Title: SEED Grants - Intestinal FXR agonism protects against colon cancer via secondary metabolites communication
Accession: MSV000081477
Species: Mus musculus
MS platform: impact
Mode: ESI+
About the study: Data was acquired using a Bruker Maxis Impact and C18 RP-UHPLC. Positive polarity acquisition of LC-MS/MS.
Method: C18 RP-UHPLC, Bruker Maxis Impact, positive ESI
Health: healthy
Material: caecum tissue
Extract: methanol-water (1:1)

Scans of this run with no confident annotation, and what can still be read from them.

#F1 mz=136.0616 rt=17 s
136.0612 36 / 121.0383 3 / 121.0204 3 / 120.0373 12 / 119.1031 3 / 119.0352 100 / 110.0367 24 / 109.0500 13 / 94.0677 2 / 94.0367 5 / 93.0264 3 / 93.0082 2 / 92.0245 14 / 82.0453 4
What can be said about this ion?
Ion formula C5H6N5+; adduct and structure open. This scan alone may not settle the call.
Peak formulas, by exact mass: 92.0245 C4H2N3+ loss of CH4N2; 109.0500 C4H5N4+ loss of HCN; 119.0352 C5H3N4+ loss of NH3; 136.0612 C5H6N5+ (precursor)

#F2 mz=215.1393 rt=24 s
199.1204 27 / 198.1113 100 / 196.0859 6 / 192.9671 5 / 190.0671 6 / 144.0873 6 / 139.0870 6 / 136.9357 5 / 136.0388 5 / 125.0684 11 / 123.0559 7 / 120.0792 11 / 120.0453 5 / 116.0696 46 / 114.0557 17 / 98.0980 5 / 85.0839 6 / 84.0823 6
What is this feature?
Ion C10H19N2O3+, likely [M+H]+ of C10H18N2O3; structure open. This scan alone may not settle the call.
Peak formulas, by exact mass: 114.0557 C5H8NO2+; 116.0696 C5H10NO2+ loss of C5H9NO; 139.0870 C7H11N2O+ loss of C3H8O2; 198.1113 C10H16NO3+ loss of NH3

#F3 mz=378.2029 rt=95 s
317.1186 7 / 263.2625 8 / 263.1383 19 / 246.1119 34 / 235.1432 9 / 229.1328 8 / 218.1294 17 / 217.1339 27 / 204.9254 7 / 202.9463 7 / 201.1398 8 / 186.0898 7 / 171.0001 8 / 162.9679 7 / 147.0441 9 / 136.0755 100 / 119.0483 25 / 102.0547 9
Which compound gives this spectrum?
Ion C19H28N3O5+, likely [M+H]+ of C19H27N3O5; structure open. This scan alone may not settle the call.
Ranked candidates for C19H27N3O5 [M+H]+: Tyr-Val-Pro, CC(C)C(NC(=O)C(N)Cc1ccc(O)cc1)C(=O)N1CCCC1C(=O)O 19%; Val-Tyr-Pro, CC(C)C(N)C(=O)NC(Cc1ccc(O)cc1)C(=O)N1CCCC1C(=O)O 10%; something else 71%
Peak formulas, by exact mass: 102.0547 C4H8NO2+; 119.0483 C8H7O+; 136.0755 C8H10NO+; 147.0441 C9H7O2+; 217.1339 C13H17N2O+; 218.1294 C14H18O2+•; 229.1328 C14H17N2O+; 235.1432 C13H19N2O2+; 246.1119 C14H16NO3+; 263.1383 C14H19N2O3+

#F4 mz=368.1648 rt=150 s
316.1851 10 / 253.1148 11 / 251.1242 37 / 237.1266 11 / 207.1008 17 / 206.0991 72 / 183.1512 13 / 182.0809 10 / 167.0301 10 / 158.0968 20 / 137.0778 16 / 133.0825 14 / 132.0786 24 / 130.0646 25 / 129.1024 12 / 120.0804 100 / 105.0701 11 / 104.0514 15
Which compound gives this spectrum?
Tentatively Met-Phe-Ala, CSCCC(N)C(=O)NC(Cc1ccccc1)C(=O)NC(C)C(=O)O or a related isomer (C17H25N3O4S, [M+H]+). This scan alone may not settle the call.
Ranked candidates for C17H25N3O4S [M+H]+: Met-Phe-Ala, CSCCC(N)C(=O)NC(Cc1ccccc1)C(=O)NC(C)C(=O)O 38%; something else 62%
Peak formulas, by exact mass: 105.0701 C8H9+; 120.0804 C8H10N+; 129.1024 C6H13N2O+; 130.0646 C9H8N+; 158.0968 C11H12N+; 182.0809 C9H12NO3+; 206.0991 C12H16NS+; 237.1266 C9H21N2O3S+

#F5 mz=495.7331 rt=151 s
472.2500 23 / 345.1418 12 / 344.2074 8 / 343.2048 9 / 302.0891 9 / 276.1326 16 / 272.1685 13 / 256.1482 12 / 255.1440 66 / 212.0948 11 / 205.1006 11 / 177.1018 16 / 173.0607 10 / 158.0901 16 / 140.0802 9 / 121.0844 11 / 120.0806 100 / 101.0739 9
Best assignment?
By mass alone: 120.0806 C8H10N+. Often a marker: 120.0806 (phenylalanine immonium); isomers are possible.

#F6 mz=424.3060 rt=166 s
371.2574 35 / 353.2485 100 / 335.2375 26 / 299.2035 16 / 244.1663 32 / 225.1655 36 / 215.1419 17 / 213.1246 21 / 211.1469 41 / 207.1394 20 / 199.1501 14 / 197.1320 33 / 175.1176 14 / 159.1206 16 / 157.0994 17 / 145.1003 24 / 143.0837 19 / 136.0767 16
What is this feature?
Ion C24H42NO5+, likely [M+NH4]+ of C24H38O5; structure open.

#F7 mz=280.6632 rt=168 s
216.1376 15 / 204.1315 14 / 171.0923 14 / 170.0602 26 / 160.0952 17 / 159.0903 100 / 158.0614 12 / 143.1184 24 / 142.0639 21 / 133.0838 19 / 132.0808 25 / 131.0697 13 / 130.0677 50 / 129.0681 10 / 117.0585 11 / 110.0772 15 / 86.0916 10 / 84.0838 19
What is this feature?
Not annotated.

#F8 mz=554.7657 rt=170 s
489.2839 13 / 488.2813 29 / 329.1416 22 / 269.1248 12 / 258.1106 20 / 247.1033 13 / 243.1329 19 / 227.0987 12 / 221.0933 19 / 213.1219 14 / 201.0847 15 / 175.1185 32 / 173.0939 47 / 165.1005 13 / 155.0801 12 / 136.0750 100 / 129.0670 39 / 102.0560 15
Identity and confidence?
Not annotated.
